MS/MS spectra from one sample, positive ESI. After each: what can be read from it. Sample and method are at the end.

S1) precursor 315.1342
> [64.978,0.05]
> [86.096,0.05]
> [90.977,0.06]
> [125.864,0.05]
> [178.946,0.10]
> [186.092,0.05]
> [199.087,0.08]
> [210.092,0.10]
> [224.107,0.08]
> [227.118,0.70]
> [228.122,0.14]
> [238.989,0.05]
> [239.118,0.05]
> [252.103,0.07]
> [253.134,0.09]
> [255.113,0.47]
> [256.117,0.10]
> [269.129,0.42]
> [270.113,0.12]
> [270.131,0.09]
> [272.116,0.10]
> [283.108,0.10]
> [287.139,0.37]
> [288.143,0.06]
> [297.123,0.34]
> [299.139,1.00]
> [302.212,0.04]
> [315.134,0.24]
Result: Ion C17H19N2O4+, likely [M+H]+ of C17H18N2O4; structure open. Confidence 0.79. RT 222 s.
Peaks: 86.096 = C5H12N+; 186.092 = C12H12NO+; 199.087 = C12H11N2O+; 210.092 = C14H12NO+; 224.107 = C15H14NO+; 227.118 = C14H15N2O+; 239.118 = C15H15N2O+; 252.103 = C16H14NO2+; 253.134 = C16H17N2O+; 255.113 = C15H15N2O2+; 269.129 = C16H17N2O2+; 270.113 = C16H16NO3+; 272.116 = C15H16N2O3+•; 283.108 = C16H15N2O3+; 287.139 = C16H19N2O3+; 297.123 = C17H17N2O3+; 315.134 = precursor

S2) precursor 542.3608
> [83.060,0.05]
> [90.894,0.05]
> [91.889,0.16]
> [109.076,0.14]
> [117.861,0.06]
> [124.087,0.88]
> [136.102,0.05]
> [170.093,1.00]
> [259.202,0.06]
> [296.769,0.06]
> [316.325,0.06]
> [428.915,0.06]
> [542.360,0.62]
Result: Small ions: 170.093 C7H12N3O2+, 124.087 C6H10N3+, 109.076 C6H9N2+. No confident formula. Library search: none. RT 214 s.

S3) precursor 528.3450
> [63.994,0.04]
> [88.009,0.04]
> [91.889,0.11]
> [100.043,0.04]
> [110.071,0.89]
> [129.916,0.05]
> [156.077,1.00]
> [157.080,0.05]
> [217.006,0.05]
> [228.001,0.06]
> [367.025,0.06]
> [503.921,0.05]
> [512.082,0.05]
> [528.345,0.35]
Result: Small ions: 156.077 C6H10N3O2+, 110.071 C5H8N3+. No confident formula. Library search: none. RT 212 s.

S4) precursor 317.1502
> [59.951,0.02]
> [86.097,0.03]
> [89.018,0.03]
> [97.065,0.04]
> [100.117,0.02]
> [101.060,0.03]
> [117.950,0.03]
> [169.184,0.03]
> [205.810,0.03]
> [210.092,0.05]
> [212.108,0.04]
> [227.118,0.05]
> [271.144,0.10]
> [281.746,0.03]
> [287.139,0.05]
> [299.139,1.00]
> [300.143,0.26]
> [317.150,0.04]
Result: Tentative composition C17H21N2O4+. Confidence 0.53. RT 217 s.
Peaks: 210.092 = C14H12NO+; 212.108 = C14H14NO+; 227.118 = C14H15N2O+; 271.144 = C16H19N2O2+; 287.139 = C16H19N2O3+; 299.139 = C17H19N2O3+; 317.150 = precursor

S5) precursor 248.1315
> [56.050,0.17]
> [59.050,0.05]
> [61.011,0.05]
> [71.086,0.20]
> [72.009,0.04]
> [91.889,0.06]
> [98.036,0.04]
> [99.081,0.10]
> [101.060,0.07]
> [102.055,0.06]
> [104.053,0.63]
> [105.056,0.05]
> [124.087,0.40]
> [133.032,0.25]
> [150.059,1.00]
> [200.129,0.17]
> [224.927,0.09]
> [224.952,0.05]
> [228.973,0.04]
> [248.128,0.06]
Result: Tentatively Met-C6:0, CCCCCC(=O)NC(CCSC)C(=O)O (C11H21NO3S, [M+H]+). Class: Carboxylic acids and derivatives. Confidence 0.55. RT 214 s.
Possible structures for C11H21NO3S [M+H]+ (probability): Met-C6:0, CCCCCC(=O)NC(CCSC)C(=O)O 55%; something else 45%
Peaks: 56.050 = C3H6N+; 59.050 = C3H7O+; 61.011 = C2H5S+; 71.086 = C5H11+; 99.081 = C6H11O+; 101.060 = C5H9O2+; 102.055 = C4H8NO2+; 104.053 = C4H10NS+; 133.032 = C5H9O2S+; 150.059 = C5H12NO2S+; 200.129 = C10H18NO3+

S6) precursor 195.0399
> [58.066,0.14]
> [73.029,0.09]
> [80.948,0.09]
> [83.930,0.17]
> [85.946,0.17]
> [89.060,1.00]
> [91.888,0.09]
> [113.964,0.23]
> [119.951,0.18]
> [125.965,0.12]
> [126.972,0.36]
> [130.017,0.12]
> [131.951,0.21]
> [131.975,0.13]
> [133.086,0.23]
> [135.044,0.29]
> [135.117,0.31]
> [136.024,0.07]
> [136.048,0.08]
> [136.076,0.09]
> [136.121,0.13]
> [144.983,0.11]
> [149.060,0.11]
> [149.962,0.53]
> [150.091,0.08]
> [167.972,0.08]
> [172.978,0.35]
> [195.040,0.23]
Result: Small ions: 89.060 C4H9O2+, 73.029 C3H5O2+. No confident formula. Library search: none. RT 206 s.

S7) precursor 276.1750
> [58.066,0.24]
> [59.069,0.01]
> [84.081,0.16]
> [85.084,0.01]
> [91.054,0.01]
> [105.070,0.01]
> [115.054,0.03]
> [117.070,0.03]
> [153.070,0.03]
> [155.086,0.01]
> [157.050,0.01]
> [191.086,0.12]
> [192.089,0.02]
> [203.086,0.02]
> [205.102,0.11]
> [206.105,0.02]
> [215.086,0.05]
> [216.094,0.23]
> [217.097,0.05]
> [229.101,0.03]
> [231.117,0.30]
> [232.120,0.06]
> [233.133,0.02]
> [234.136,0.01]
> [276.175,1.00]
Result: Likely cyclobenzaprine, CN(C)CCC=C1c2ccccc2C=Cc2ccccc21 (C20H21N, [M+H]+). Class: Dibenzocycloheptenes. Confidence 0.75. RT 221 s.
Possible structures for C20H21N [M+H]+ (probability): cyclobenzaprine, CN(C)CCC=C1c2ccccc2C=Cc2ccccc21 75%; something else 25%
Peaks: 58.066 = C3H8N+ dimethyliminium; 84.081 = C5H10N+; 91.054 = C7H7+ benzyl/tropylium; 115.054 = C9H7+; 117.070 = C9H9+; 153.070 = C12H9+; 191.086 = C15H11+; 203.086 = C16H11+; 205.102 = C16H13+; 216.094 = C17H12+•; 231.117 = C18H15+; 233.133 = C18H17+; 276.175 = precursor

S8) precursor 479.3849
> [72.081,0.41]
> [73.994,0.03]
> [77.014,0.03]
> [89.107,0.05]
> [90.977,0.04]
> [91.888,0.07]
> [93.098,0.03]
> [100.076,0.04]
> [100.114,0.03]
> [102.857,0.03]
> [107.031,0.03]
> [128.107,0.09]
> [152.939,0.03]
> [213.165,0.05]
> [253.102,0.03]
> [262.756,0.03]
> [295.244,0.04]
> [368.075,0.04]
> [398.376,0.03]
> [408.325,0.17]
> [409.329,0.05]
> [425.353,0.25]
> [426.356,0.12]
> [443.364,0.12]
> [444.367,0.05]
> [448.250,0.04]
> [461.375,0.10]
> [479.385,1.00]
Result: Likely Putrescine-CA, CC(CCC(=O)NCCCCN)C1CCC2C3C(O)CC4CC(O)CCC4(C)C3CC(O)C12C or a close isomer (C28H50N2O4, [M+H]+). Class: Steroids and steroid derivatives. Confidence 0.88. RT 211 s.
Possible structures for C28H50N2O4 [M+H]+ (probability): Putrescine-CA, CC(CCC(=O)NCCCCN)C1CCC2C3C(O)CC4CC(O)CCC4(C)C3CC(O)C12C 23%; CC(CCC(=O)NCCCCN)C1C(O)CC2C3C(O)CC4CC(O)CCC4(C)C3CCC21C (in silico) 6%; something else 71%
Peaks: 72.081 = C4H10N+; 77.014 = C4HN2+; 89.107 = C4H13N2+; 100.076 = C5H10NO+; 128.107 = C7H14NO+; 213.165 = C16H21+; 425.353 = C28H45N2O+; 443.364 = C28H47N2O2+; 461.375 = C28H49N2O3+; 479.385 = precursor

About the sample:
Species: Homo sapiens
Acquired on: Q Exactive
Study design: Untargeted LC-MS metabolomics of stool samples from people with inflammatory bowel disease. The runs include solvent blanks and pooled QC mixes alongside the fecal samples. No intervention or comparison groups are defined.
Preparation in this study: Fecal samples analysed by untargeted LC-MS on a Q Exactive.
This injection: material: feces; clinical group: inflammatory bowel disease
Title: IBD Stool Samples Metabolomics
